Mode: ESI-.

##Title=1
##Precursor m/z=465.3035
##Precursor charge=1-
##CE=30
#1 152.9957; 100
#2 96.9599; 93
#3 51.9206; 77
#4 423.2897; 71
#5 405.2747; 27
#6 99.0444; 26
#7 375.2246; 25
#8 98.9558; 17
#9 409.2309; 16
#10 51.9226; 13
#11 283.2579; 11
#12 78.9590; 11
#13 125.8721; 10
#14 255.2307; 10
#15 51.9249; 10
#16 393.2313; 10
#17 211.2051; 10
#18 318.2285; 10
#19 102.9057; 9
Ion formula C27H45O4S-; adduct and structure open. A better scan would help confirm this. Much of the strong signal is not assigned to this ion. Retention 5.6 min.

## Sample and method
Source: Mus musculus
Acquired on: Thermo Orbitrap Exploris 120
Sample: strain: C57BL/6J; time: 8 weeks; extract: 80% methanol-water; material: ileal contents; dose: 12 mg/kg; treatment: sodium fluoride (gavage)
Study: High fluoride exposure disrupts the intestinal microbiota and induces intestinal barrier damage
